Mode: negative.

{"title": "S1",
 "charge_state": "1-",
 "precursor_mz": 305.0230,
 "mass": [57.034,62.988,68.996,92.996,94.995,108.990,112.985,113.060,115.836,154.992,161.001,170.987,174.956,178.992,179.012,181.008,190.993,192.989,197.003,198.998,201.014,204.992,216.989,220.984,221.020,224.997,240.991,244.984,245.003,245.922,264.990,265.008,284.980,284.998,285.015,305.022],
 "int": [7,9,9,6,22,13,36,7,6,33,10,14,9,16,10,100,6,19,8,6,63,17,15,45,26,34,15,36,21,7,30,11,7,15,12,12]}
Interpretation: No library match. No confident formula. Neutral losses: HF to 285.015. Retention time: 757 s. Energy setting: 20.

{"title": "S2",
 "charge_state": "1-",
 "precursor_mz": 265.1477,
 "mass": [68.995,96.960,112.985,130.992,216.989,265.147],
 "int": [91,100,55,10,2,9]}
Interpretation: [M-H]- of C12H26O4S; a weak lead is Dodecyl sulfate, CCCCCCCCCCCCOS(=O)(=O)O or something close to it. Much of the strong signal is not assigned to this ion. The spectrum may be mixed. Retention time: 748 s. Energy setting: 35.

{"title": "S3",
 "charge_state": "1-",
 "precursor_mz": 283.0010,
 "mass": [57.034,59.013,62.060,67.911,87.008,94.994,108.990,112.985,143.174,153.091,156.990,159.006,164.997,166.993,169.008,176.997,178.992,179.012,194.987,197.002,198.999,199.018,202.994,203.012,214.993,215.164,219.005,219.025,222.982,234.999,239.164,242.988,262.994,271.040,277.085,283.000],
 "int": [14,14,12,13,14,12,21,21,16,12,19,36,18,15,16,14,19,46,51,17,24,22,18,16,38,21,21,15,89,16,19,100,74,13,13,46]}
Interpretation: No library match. No confident formula. Neutral losses: HF to 262.994. Retention time: 757 s. Energy setting: 20.

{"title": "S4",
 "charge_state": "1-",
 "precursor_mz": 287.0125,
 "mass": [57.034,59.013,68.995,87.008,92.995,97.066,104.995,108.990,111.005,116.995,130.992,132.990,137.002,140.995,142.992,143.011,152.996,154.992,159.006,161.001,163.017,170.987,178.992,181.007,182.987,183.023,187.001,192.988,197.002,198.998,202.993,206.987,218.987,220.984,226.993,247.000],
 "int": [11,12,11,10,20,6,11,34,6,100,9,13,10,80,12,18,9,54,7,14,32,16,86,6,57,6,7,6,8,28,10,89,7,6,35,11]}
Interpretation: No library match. No confident formula. The spectrum may be mixed. Retention time: 761 s. Energy setting: 35.

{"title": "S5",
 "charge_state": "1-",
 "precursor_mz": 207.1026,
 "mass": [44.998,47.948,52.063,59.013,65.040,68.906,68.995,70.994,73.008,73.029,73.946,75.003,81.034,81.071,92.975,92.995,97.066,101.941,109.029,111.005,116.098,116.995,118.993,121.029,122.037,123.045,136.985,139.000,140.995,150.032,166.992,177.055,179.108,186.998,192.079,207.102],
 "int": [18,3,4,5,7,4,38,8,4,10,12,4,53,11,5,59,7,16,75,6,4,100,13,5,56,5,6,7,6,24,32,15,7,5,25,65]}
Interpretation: Likely formula C12H16O3 ([M-H]-, ion C12H15O3-). Confidence 0.91. Retention time: 763 s. Energy setting: 35.
Possible structures for C12H16O3 [M-H]- (probability): 3-hydroxy-2-methyl-5-pentylcyclohexa-2,5-diene-1,4-dione, CCCCCC1=CC(=O)C(C)=C(O)C1=O (8%); CCC(C)CC(=O)c1cc(O)ccc1O (in silico) (5%); 1-(2,5-dihydroxyphenyl)-2,3-dimethylbutan-1-one, CC(C)C(C)C(=O)c1cc(O)ccc1O (4%); not listed (83%)
Peaks: 44.998: CHO2-; 59.013: C2H3O2-; 65.040: C5H5-; 73.029: C3H5O2-; 81.034: C5H5O-; 81.071: C6H9-; 97.066: C6H9O-; 109.029: C6H5O2- (C6H10O lost); 121.029: C7H5O2- (C5H10O lost); 122.037: C7H6O2-•; 123.045: C7H7O2- (C5H8O lost); 150.032: C8H6O3-•; 177.055: C10H9O3- (C2H6 lost); 179.108: C11H15O2- (CO lost); 192.079: C11H12O3-•; 207.102: precursor

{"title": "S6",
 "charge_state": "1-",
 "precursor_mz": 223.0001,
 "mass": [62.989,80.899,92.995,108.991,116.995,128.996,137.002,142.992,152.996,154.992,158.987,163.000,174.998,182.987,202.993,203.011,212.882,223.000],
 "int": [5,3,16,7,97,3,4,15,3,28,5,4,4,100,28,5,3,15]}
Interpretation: Likely formula C6H3F7O ([M-H]-, ion C6H2F7O-). Confidence 0.90. Retention time: 739 s. Energy setting: 20.
Peaks: 92.995: C3F3-; 108.991: C3F3O-; 116.995: C5F3-; 142.992: C4F5- (C2H2F2O lost); 158.987: C4F5O- (C2H2F2 lost); 174.998: C5HF6- (CHFO lost); 202.993: C6HF6O- (HF lost); 223.000: precursor

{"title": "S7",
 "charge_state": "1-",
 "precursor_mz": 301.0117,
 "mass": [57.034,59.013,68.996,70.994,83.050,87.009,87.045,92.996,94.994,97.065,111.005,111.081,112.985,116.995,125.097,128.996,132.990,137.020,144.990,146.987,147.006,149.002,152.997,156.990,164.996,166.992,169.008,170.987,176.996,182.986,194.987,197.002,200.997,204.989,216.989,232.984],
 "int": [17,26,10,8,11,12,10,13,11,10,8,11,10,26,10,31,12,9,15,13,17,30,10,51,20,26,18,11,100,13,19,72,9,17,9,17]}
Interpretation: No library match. No confident formula. The spectrum may be mixed. Retention time: 739 s. Energy setting: 35.

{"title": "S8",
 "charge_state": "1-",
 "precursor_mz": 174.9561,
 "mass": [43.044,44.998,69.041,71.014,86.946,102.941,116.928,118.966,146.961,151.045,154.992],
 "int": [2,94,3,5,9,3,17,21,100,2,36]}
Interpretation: Likely inorganic or metal-containing ion. Confidence 0.80. Retention time: 746 s. Energy setting: 20.

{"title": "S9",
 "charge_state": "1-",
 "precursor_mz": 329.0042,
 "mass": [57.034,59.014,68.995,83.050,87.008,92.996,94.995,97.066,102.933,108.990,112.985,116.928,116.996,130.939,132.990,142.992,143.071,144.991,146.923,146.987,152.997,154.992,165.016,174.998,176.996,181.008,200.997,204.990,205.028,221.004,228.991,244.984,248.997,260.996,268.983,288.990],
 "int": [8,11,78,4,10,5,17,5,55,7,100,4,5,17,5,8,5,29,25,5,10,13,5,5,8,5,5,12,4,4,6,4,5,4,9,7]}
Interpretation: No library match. No confident formula. The spectrum may be mixed. Retention time: 763 s. Energy setting: 35.

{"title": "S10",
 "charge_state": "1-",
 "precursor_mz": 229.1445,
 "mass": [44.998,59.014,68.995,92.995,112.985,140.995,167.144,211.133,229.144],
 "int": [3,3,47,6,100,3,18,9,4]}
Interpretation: Ion formula C12H21O4-; adduct and structure open. Much of the strong signal is not assigned to this ion. Retention time: 746 s. Energy setting: 35.

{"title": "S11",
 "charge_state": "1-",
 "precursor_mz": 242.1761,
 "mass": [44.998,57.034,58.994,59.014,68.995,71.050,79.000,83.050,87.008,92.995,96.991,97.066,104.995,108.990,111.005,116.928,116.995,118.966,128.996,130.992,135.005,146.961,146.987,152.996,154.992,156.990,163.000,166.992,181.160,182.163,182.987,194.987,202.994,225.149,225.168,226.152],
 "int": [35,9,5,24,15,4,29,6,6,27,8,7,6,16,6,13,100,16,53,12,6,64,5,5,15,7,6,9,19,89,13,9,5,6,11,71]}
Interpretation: Ion formula C13H24NO3-; adduct and structure open. A better scan would help confirm this. Much of the strong signal is not assigned to this ion. Retention time: 733 s. Energy setting: 35.

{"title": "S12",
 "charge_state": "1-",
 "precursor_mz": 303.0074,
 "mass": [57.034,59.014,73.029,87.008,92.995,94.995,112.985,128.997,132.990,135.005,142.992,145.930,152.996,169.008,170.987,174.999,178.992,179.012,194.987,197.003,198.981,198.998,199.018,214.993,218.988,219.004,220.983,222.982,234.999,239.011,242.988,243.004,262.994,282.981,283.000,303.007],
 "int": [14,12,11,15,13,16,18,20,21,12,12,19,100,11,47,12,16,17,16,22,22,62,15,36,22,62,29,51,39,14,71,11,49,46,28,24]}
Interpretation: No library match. No confident formula. The spectrum may be mixed. Retention time: 759 s. Energy setting: 20.

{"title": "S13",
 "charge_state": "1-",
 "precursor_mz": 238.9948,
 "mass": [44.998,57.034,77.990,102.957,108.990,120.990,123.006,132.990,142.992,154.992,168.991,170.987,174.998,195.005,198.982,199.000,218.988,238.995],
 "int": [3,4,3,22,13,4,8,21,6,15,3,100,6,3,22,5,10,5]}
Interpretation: Ion formula probably C6H2F7O2-. A better scan would help confirm this. Confidence 0.87. Retention time: 743 s. Energy setting: 20.
Peaks: 108.990: C3F3O-; 120.990: C4F3O-; 123.006: C4H2F3O-; 142.992: C4F5- (C2H2F2O2 lost); 174.998: C5HF6- (CHFO2 lost); 218.988: C6HF6O2- (HF lost); 238.995: precursor

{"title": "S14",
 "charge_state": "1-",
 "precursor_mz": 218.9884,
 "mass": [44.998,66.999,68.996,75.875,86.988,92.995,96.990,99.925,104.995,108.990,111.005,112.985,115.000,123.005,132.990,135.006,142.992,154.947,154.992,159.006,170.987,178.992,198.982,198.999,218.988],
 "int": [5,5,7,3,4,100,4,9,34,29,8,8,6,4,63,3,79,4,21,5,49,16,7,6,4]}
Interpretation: Ion formula probably C6HF6O2-. Confidence 0.83. Retention time: 750 s. Energy setting: 35.
Peaks: 44.998: CHO2-; 66.999: C4F-; 68.996: CF3-; 92.995: C3F3-; 96.990: C2F3O-; 104.995: C4F3-; 108.990: C3F3O-; 112.985: C2F3O2-; 115.000: C5HF2O-; 132.990: C5F3O- (CHF3O lost); 142.992: C4F5- (C2HFO2 lost); 170.987: C5F5O- (CHFO lost); 198.982: C6F5O2- (HF lost); 218.988: precursor

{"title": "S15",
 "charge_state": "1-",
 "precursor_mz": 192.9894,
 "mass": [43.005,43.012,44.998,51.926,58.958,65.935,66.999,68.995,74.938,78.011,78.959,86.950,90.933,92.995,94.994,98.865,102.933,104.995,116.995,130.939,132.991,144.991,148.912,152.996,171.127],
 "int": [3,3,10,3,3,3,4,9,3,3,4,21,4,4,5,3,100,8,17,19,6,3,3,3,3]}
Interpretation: Ion formula probably C5F7-. This ion alone may not settle the call. Much of the strong signal is not assigned to this ion. Retention time: 751 s. Energy setting: 35.

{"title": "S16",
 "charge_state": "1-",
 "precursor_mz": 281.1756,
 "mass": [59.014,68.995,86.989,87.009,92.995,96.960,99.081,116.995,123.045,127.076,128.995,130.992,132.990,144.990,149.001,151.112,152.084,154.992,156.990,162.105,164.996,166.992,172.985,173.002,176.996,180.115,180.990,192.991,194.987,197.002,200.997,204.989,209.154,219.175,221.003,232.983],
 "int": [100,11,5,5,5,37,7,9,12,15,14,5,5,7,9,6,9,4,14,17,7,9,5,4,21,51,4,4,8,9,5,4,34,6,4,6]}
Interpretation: Likely formula C16H26O4 ([M-H]-, ion C16H25O4-). Confidence 0.83. Retention time: 749 s. Energy setting: 35.
Peaks: 59.014: C2H3O2-; 87.009: C3H3O3-; 99.081: C6H11O-; 123.045: C7H7O2-; 127.076: C7H11O2-; 151.112: C10H15O-; 162.105: C11H14O-•; 180.115: C11H16O2-•; 209.154: C13H21O2- (C3H4O2 lost); 219.175: C15H23O- (CH2O3 lost)

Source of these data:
Organism or sample type: Homo sapiens
Instrument: Thermo Orbitrap Fusion Lumos Tribrid
Study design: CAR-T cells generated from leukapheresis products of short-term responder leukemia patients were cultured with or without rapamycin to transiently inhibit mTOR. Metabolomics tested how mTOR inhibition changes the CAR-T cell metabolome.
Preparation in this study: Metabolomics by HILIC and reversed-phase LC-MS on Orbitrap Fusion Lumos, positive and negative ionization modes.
Sample: treatment: untreated control; method: reversed-phase negative mode; material: CAR-T cells; health: leukemia, short-term responder to CD19 CAR T therapy
Dataset: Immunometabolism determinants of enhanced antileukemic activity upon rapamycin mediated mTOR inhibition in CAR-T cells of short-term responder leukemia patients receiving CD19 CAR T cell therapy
